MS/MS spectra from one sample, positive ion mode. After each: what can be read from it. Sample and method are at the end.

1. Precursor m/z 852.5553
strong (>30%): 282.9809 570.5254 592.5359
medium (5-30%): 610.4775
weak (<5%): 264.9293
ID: Tentative composition C43H83NO13P+. Another ion of the same compound would help confirm this. Observed at 15.6 min.

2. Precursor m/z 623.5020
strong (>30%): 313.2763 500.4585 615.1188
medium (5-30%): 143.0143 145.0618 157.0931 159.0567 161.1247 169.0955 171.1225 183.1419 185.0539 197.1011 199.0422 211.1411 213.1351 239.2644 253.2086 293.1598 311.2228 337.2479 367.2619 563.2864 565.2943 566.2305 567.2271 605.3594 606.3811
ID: Composition C41H67O4+; not identified further. A better scan would help confirm this. Observed at 14.6 min.

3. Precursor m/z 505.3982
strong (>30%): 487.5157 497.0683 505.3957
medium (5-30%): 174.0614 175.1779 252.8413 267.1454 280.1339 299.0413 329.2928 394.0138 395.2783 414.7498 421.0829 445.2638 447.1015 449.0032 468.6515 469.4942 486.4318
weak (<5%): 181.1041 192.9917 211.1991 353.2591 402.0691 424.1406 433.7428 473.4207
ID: Tentative composition C30H53N2O4+. A better scan would help confirm this. Much of the strong signal is not assigned to this ion. Observed at 15.2 min.

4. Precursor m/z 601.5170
strong (>30%): 95.0851 [C7H11+] 601.5184 [C39H69O4+ (precursor)]
medium (5-30%): 93.0695 [C7H9+] 97.1008 [C7H13+] 107.0853 [C8H11+] 109.1009 [C8H13+] 111.1166 [C8H15+] 121.1009 [C9H13+] 123.1166 [C9H15+] 133.1011 [C10H13+] 135.1167 [C10H15+] 137.1323 [C10H17+] 147.1167 [C11H15+] 149.1323 [C11H17+] 151.1479 [C11H19+] 161.1322 [C12H17+] 163.1479 [C12H19+] 175.1480 [C13H19+] 247.2417 [C18H31+] 263.2367 [C18H31O+] 265.2522 [C18H33O+]
weak (<5%): 91.0538 [C7H7+] 105.0695 [C8H9+] 119.0854 [C9H11+] 165.1636 [C12H21+] 177.1638 [C13H21+] 239.2364 [C16H31O+] 245.2262 [C18H29+]
ID: Likely formula C39H70O5 ([M+H-H2O]+, ion C39H69O4+). Observed at 15.7 min.

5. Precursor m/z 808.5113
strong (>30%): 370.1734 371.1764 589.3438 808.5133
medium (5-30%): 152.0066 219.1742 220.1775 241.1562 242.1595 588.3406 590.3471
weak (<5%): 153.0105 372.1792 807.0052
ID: Tentative composition C48H69N3NaO6+. The selected precursor is its M+2 isotope peak. Observed at 14.2 min.

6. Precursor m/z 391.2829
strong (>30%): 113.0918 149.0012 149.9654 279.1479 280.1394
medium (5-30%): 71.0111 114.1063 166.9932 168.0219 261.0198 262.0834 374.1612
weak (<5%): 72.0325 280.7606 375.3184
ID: Tentative composition C24H39O4+. A better scan would help confirm this. Much of the strong signal is not assigned to this ion. Observed at 15.3 min.

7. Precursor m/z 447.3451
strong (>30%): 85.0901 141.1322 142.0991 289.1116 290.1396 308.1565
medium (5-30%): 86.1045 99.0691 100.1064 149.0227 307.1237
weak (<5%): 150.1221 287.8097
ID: Tentative composition C28H47O4+. Much of the strong signal is not assigned to this ion. Observed at 15.2 min.

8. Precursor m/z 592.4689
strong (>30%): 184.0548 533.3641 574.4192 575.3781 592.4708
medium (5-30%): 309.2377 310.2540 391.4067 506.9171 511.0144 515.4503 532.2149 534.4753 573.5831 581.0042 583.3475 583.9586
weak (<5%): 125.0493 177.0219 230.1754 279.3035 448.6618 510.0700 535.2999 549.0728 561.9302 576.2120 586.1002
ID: Composition C32H67NO6P+; not identified further. A better scan would help confirm this. Much of the strong signal is not assigned to this ion. Observed at 14.5 min.

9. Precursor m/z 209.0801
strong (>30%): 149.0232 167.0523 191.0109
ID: Likely formula C11H12O4 ([M+H]+, ion C11H13O4+). Much of the strong signal is not assigned to this ion. Observed at 15.5 min.

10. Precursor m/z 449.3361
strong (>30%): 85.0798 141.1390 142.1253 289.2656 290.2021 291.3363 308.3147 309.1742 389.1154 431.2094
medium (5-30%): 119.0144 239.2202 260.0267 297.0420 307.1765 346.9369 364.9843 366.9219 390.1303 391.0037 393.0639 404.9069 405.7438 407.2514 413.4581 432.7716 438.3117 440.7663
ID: Tentative composition C26H45N2O4+. A better scan would help confirm this. Much of the strong signal is not assigned to this ion. Observed at 14.6 min.

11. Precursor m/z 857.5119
strong (>30%): 282.9515 575.4380 [C30H65NaO6P+] 597.4557
medium (5-30%): 615.4473 [C34H63O9+]
weak (<5%): 264.9529 601.2123
ID: Tentative composition C43H79NaO13P+. A better scan would help confirm this. Observed at 15.2 min.

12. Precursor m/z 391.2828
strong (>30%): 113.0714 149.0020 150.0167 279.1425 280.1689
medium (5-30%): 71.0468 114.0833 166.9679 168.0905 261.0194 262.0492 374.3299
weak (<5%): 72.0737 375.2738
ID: Tentative composition C24H39O4+. A better scan would help confirm this. Much of the strong signal is not assigned to this ion. Observed at 14.3 min.

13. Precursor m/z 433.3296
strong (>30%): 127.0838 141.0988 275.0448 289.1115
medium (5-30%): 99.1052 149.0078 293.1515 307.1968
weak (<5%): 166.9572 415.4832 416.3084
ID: Tentative composition C27H45O4+. A better scan would help confirm this. Much of the strong signal is not assigned to this ion. Observed at 14.3 min.

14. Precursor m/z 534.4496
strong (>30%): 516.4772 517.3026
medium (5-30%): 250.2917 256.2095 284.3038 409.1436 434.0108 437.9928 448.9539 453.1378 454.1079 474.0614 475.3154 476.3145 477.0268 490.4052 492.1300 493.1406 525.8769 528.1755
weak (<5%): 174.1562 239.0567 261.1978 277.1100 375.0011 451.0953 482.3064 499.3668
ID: Tentative composition C33H60NO4+. A better scan would help confirm this. Much of the strong signal is not assigned to this ion. Observed at 15.3 min.

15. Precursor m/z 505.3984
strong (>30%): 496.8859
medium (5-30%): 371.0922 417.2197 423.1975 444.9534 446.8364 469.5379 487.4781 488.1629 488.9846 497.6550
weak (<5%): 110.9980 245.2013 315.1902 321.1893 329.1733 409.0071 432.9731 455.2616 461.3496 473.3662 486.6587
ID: Tentative composition C30H53N2O4+. A better scan would help confirm this. Much of the strong signal is not assigned to this ion. Observed at 15.7 min.

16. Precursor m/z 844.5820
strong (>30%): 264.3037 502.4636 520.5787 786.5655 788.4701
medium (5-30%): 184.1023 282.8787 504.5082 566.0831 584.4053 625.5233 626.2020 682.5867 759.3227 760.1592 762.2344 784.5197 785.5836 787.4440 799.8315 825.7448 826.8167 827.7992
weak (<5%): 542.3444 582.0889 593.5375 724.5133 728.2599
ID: Tentative composition C49H83NO8P+. A better scan would help confirm this. Much of the strong signal is not assigned to this ion. Observed at 14.1 min.

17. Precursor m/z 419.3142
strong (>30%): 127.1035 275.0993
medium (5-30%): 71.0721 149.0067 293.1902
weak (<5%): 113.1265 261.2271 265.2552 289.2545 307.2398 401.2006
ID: Composition C26H43O4+; not identified further. A better scan would help confirm this. Much of the strong signal is not assigned to this ion. Observed at 14.8 min.

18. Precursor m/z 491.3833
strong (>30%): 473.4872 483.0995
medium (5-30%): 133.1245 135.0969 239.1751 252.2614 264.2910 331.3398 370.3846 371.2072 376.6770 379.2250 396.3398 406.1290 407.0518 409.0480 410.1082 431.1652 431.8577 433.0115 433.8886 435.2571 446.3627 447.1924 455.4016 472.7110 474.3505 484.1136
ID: Tentative composition C29H51N2O4+. A better scan would help confirm this. Much of the strong signal is not assigned to this ion. Observed at 14.5 min.

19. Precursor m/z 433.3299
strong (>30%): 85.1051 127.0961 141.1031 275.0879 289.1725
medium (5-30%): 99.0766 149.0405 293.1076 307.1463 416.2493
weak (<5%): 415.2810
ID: Tentative composition C27H45O4+. A better scan would help confirm this. Much of the strong signal is not assigned to this ion. Observed at 14.9 min.

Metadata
Sample origin: Homo sapiens
MS platform: LTQ Velos ETD
Study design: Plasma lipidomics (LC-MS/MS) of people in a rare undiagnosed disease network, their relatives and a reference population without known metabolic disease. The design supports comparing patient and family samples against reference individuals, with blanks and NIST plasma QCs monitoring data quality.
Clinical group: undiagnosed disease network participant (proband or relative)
Material: blood plasma
Method: LC-MS/MS lipidomics positive mode
Dataset: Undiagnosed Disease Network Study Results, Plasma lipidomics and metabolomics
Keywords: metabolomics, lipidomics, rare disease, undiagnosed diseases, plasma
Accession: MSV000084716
